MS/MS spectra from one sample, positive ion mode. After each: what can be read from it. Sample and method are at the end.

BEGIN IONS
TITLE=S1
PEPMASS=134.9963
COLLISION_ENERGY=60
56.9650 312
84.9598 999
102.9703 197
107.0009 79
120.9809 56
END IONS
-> Probably not a sample metabolite as such: calcium adduct ion, CaC2H7O4+. Estimated probability 0.78. It comes off at 6.5 min.

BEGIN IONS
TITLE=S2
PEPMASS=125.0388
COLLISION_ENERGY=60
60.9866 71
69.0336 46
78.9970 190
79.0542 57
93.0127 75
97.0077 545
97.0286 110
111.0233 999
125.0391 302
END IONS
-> Probably not a sample metabolite as such: aluminium adduct ion, AlC2H10O4+. Estimated probability 0.86. It comes off at 6.6 min.

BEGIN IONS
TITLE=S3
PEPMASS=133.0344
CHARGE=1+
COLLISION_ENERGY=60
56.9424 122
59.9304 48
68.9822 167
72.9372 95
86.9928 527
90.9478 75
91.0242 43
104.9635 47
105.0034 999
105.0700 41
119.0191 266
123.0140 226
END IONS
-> Probably not a sample metabolite as such: magnesium adduct ion, MgC3H9O4+. Estimated probability 0.97. It comes off at 6.5 min.

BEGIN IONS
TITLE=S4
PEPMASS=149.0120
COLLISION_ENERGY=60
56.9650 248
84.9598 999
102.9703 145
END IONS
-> Probably not a sample metabolite as such: calcium adduct ion, CaC3H9O4+. Estimated probability 0.96. It comes off at 6.4 min.

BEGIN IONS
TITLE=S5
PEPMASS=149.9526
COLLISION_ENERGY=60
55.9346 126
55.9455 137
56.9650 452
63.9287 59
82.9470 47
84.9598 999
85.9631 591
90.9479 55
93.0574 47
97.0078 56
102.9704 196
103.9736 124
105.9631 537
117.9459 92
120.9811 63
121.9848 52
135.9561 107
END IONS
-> Likely inorganic or metal-containing ion. Estimated probability 0.80. It comes off at 6.4 min.

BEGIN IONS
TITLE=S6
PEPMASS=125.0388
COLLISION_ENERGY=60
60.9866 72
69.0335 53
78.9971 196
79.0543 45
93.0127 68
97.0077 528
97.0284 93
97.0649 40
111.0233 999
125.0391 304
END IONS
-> Probably not a sample metabolite as such: aluminium adduct ion, AlC2H10O4+. Estimated probability 0.86. It comes off at 6.4 min.

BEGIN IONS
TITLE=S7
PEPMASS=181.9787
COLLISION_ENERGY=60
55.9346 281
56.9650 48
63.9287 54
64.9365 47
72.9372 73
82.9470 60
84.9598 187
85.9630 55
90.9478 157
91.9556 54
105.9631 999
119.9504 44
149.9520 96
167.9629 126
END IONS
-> Likely inorganic or metal-containing ion. Estimated probability 0.80. It comes off at 6.4 min.

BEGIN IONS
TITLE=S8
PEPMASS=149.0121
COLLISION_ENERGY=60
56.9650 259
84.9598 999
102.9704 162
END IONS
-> Probably not a sample metabolite as such: calcium adduct ion, CaC3H9O4+. Estimated probability 0.96. It comes off at 6.6 min.

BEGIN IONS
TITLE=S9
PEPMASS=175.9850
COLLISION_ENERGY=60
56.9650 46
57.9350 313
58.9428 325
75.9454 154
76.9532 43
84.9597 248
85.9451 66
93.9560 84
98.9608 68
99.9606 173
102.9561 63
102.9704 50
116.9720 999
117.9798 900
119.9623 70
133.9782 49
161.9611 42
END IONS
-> Likely inorganic or metal-containing ion. Estimated probability 0.80. It comes off at 6.4 min.

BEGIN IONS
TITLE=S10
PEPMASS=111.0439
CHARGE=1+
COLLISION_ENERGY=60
53.0387 45 C4H5+ (C2H2O2 lost)
55.0181 70 C3H3O+ (C3H4O lost)
55.0545 320 C4H7+ (C2O2 lost)
65.0385 63 C5H5+ (CH2O2 lost)
68.0257 104
68.0495 39
69.0336 89 C4H5O+ (C2H2O lost)
69.0699 189
78.9943 72
81.0334 64 C5H5O+ (CH2O lost)
83.0492 283 C5H7O+ (CO lost)
83.0854 39
93.0701 66
94.0288 33
95.0128 190 C5H3O2+ (CH4 lost)
95.0492 46
96.0206 174 C5H4O2+•
111.0442 999 precursor
END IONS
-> Likely formula C6H6O2 ([M+H]+, ion C6H7O2+). Estimated probability 0.84. It comes off at 6.4 min.
Chance of each structure for C6H6O2 [M+H]+: 2-Acetylfuran, CC(=O)c1ccco1: 0.06 | Hydroquinone, Oc1ccc(O)cc1: 0.06 | Resorcinol, Oc1cccc(O)c1: 0.06 | Catechol, Oc1ccccc1O: 0.04 | not listed: 0.78

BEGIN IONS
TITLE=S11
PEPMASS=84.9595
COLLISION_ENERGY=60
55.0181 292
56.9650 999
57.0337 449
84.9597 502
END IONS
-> Likely inorganic or metal-containing ion. Estimated probability 0.80. The spectrum may be mixed. It comes off at 6.5 min.

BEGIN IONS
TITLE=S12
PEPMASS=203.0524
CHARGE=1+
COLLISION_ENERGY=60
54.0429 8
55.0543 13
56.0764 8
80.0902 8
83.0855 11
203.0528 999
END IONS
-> Composition C6H12NaO6+; not identified further. This scan alone may not settle the call. It comes off at 6.5 min.

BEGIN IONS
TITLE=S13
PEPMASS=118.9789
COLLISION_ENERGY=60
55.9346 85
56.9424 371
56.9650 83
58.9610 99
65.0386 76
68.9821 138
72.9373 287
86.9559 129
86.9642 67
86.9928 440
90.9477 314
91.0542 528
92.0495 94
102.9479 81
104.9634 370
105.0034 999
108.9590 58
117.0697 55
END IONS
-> Mass differences fit C2H4 to 90.9477, C2H6O to 72.9373. No confident formula. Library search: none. It comes off at 6.5 min.

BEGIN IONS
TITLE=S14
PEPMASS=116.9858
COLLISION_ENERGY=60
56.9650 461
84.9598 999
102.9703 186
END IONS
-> Likely inorganic or metal-containing ion. Estimated probability 0.80. It comes off at 6.6 min.

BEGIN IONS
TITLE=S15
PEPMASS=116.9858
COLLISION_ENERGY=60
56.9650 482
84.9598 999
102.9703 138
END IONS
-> Likely inorganic or metal-containing ion. Estimated probability 0.80. It comes off at 6.5 min.

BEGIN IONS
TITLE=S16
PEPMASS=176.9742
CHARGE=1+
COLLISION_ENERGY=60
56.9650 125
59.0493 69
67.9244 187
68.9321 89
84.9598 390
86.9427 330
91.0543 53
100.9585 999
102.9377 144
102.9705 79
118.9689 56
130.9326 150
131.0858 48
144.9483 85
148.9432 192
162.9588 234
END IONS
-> Likely inorganic or metal-containing ion. Estimated probability 0.80. It comes off at 6.4 min.

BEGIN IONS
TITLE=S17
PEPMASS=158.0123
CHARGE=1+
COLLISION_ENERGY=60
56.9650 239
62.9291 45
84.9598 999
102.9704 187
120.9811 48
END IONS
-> Likely inorganic or metal-containing ion. Estimated probability 0.80. It comes off at 6.5 min.

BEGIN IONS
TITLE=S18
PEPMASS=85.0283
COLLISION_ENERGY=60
55.0181 136 C3H3O+ (CH2O lost)
56.9650 374
57.0337 245 C3H5O+ (CO lost)
85.0285 999 precursor
END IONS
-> Composition C4H5O2+; not identified further. Estimated probability 0.99. The spectrum may be mixed. It comes off at 6.4 min.

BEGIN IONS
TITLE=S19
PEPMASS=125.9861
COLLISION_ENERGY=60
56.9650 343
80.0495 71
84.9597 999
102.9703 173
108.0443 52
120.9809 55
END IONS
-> Probably not a sample metabolite as such: calcium adduct ion, CaC3H4NO2+. Estimated probability 0.65. It comes off at 6.5 min.

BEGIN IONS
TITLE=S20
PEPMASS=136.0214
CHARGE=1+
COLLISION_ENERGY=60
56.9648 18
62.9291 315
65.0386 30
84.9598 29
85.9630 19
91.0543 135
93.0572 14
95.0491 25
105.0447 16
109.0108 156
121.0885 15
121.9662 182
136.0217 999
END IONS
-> Best ion formula, uncertain: C7H6NS+. It comes off at 6.5 min.

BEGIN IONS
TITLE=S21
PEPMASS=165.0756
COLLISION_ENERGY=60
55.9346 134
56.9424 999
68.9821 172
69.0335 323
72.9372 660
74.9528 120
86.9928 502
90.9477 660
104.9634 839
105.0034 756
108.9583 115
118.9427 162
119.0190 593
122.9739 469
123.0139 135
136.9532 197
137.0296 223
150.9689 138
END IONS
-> Likely formula C6H12O5 ([M+H]+, ion C6H13O5+). Some main peaks are unassigned, so the spectrum may be mixed. The spectrum may be mixed. It comes off at 6.5 min.

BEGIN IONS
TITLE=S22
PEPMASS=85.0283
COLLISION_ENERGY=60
55.0181 126 C3H3O+ (CH2O lost)
56.9650 340
57.0337 231 C3H5O+ (CO lost)
67.0544 21
85.0285 999 precursor
END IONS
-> Composition C4H5O2+; not identified further. Estimated probability 0.99. It comes off at 6.6 min.

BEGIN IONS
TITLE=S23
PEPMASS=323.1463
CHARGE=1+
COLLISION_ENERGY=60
81.0698 182 C6H9+
95.0487 140 C6H7O+
109.1011 163 C8H13+
111.0051 173 C3H4NaO3+
123.0418 272 C5H8NaO2+
123.0800 198 C8H11O+
158.8256 145
161.0937 228 C9H14NaO+
175.1093 618 C10H16NaO+
191.0682 222 C9H12NaO3+
203.1049 290 C11H16NaO2+
217.1198 700 C12H18NaO2+
235.1302 176 C12H20NaO3+ (C3H4O3 lost)
249.1122 200 C14H17O4+ (CH7NaO2 lost)
258.2061 140
263.1261 739 C13H20NaO4+ (C2H4O2 lost)
305.1352 170 C15H22NaO5+ (H2O lost)
323.1473 999 precursor
END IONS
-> Likely formula C15H24O6 ([M+Na]+, ion C15H24NaO6+). Estimated probability 0.80. It comes off at 6.5 min.

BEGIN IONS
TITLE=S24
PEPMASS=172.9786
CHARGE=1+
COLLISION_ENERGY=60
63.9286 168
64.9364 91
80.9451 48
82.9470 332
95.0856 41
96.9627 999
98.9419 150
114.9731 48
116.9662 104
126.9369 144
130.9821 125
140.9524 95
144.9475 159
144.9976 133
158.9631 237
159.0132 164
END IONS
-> Likely inorganic or metal-containing ion. Estimated probability 0.80. It comes off at 6.5 min.

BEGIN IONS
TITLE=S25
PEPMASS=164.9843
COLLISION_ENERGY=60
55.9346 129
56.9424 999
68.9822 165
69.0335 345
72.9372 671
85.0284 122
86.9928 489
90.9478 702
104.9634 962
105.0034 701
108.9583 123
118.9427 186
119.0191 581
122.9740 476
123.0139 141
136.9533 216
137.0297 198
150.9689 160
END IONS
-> Likely inorganic or metal-containing ion. Estimated probability 0.80. It comes off at 6.5 min.

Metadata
Instrument: Thermo Q Exactive Orbitrap
Sample metadata: run type: pooled QC; method: positive mode, data-dependent top5 MS2; material: Plant; chromatography: Reversed phase; ACQUITY UPLC BEH C18 (100 x 2.1mm,1.7um)
Project: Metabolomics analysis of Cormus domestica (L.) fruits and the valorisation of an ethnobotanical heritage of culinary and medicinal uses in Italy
